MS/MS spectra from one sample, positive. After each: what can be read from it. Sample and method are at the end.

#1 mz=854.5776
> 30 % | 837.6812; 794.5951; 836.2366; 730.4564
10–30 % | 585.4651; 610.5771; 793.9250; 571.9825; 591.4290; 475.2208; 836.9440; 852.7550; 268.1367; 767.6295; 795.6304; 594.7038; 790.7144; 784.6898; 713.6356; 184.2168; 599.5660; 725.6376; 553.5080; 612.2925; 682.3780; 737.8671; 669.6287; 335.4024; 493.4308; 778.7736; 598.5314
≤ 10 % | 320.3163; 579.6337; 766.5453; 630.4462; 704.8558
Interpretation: Ion formula probably C43H85NO13P+. A better scan would help confirm this. It comes off at 1015 s.

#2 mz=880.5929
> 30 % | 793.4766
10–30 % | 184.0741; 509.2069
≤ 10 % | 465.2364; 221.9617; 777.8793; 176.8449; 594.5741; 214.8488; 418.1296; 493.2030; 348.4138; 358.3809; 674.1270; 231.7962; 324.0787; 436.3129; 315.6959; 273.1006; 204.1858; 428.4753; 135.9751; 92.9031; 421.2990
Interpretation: Ion formula probably C45H87NO13P+. A better scan would help confirm this. It comes off at 1017 s.

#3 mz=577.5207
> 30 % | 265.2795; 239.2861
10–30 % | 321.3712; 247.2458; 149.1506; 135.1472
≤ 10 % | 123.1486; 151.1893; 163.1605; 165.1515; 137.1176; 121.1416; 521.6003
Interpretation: The ion is C37H69O4+. A better scan would help confirm this. Much of the strong signal is not assigned to this ion. It comes off at 1010 s.

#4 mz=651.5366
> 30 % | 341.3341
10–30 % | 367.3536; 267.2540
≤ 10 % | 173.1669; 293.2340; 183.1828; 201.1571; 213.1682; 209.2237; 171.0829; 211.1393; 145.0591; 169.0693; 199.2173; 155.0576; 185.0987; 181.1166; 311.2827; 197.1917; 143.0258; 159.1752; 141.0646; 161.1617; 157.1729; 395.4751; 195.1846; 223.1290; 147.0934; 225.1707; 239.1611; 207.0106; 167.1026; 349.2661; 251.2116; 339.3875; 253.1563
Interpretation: The ion is C43H71O4+. A better scan would help confirm this. Much of the strong signal is not assigned to this ion. It comes off at 1004 s.

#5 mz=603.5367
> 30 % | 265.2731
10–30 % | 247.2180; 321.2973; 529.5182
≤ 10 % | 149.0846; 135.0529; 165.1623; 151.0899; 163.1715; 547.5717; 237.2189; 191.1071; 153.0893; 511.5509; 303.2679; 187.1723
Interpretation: Ion formula probably C39H71O4+. A better scan would help confirm this. Much of the strong signal is not assigned to this ion. It comes off at 1023 s.

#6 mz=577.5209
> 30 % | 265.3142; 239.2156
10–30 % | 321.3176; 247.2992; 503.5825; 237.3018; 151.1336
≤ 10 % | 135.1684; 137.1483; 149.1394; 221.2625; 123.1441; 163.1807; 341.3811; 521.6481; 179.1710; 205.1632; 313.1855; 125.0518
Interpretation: Ion formula probably C37H69O4+. Much of the strong signal is not assigned to this ion. It comes off at 1029 s.

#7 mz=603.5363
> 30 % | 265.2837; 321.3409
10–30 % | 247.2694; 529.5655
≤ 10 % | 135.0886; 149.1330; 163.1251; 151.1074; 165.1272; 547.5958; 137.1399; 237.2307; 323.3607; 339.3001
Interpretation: The ion is C39H71O4+. A better scan would help confirm this. Much of the strong signal is not assigned to this ion. It comes off at 1015 s.

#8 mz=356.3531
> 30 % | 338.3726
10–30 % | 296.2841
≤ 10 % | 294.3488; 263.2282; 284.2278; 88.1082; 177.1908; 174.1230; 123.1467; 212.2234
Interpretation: Ion formula probably C22H46NO2+. Much of the strong signal is not assigned to this ion. It comes off at 1015 s.

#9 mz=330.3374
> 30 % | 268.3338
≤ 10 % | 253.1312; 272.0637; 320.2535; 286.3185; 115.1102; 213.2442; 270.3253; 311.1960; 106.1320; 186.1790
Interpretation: The ion is C20H44NO2+. A better scan would help confirm this. It comes off at 1021 s.

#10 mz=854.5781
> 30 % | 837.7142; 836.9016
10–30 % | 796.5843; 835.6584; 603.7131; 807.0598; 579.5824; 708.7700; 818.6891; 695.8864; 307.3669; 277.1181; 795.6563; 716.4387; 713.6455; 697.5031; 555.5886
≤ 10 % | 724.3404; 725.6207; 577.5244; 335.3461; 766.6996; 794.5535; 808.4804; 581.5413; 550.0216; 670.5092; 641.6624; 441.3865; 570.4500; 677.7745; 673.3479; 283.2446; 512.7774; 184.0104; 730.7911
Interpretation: Ion formula probably C43H85NO13P+. Much of the strong signal is not assigned to this ion. It comes off at 1024 s.

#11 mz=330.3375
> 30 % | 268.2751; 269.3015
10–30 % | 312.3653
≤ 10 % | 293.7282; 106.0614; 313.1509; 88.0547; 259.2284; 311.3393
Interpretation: Ion formula probably C20H44NO2+. It comes off at 1004 s.

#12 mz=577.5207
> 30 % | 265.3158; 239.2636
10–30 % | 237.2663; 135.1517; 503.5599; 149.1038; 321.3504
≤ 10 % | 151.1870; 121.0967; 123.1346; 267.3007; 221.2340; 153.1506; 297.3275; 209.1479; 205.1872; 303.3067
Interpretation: Ion formula probably C37H69O4+. A better scan would help confirm this. Much of the strong signal is not assigned to this ion. It comes off at 1018 s.

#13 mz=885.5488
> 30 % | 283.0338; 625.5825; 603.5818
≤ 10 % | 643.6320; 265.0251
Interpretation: Ion formula probably C45H83NaO13P+. A better scan would help confirm this. It comes off at 1030 s.

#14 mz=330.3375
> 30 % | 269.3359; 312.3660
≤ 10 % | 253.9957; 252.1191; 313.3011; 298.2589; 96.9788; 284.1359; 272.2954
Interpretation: Ion formula probably C20H44NO2+. Much of the strong signal is not assigned to this ion. It comes off at 1013 s.

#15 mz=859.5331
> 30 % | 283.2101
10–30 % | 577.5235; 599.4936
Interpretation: Ion formula probably C43H81NaO13P+. Another ion of the same compound would help confirm this. Much of the strong signal is not assigned to this ion. It comes off at 1010 s.

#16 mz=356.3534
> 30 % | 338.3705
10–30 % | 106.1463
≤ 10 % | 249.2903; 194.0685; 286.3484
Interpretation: The ion is C22H46NO2+. Much of the strong signal is not assigned to this ion. It comes off at 1023 s.

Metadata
Organism or sample type: Homo sapiens
Instrument: LTQ Orbitrap Velos
Sample metadata: treatment: GFP plasmid; strain: HEK293T; material: cells; time: 48 h
Study: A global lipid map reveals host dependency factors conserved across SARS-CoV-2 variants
